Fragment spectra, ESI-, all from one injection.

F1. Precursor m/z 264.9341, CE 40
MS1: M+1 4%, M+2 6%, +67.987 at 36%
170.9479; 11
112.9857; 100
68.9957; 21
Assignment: Reads as salt cluster ion (C4H4O8Na2K-). Confidence 0.96. Retention time: 0.8 min.

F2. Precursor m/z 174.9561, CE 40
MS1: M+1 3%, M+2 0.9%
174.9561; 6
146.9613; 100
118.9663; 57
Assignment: Reads as calcium adduct ion (CaC3H3O6-). A better scan would help confirm this. Confidence 0.87. Retention time: 0.5 min.

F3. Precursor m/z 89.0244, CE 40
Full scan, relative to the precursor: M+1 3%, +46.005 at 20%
89.0245; 100 C3H5O3- (precursor)
85.0754; 3
71.0139; 6 C3H3O2-
60.9931; 20 CHO3-
Assignment: Ion C3H5O3-, likely [M-H]- of C3H6O3; structure open. Confidence 0.89. Retention time: 0.6 min.
Candidates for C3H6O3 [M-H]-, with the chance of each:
- Lactic acid, CC(O)C(=O)O, p=0.34
- 3-methyloxirane-2,2-diol, CC1OC1(O)O, p=0.18
- Dihydroxyacetone, O=C(CO)CO, p=0.09
- other, p=0.39

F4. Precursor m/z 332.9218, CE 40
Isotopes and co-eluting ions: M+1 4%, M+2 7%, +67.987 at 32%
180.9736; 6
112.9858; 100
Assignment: Reads as inorganic or metal-containing ion. Confidence 0.65. Retention time: 0.8 min.

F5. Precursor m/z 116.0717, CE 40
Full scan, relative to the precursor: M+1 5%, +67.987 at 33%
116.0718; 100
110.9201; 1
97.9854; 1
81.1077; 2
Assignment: The ion is C5H10NO2-. Retention time: 0.8 min.

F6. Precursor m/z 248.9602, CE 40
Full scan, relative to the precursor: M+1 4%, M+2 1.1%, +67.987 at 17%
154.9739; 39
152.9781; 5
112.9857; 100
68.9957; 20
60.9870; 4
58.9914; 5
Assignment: Reads as inorganic or metal-containing ion. Confidence 0.80. Retention time: 0.8 min.

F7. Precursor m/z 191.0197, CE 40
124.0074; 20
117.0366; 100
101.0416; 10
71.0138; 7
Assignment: The ion is C6H7O7-. Some main peaks are unassigned, so the spectrum may be mixed. The spectrum may be mixed. Retention time: 0.7 min.

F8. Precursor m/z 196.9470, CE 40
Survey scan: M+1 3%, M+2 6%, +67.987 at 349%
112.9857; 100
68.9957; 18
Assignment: Reads as salt cluster ion (C3H3O6NaK-). Confidence 0.97. Retention time: 0.8 min.

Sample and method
Organism or sample type: Mus musculus
Instrument: Thermo Q Exactive HF hybrid Orbitrap
Study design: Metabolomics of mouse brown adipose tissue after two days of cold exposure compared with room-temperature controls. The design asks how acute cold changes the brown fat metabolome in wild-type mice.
Sample: method: negative mode, BEH C18; material: brown adipose tissue; treatment: room temperature control 23 C; genotype: wild type; time: 2 days
Dataset: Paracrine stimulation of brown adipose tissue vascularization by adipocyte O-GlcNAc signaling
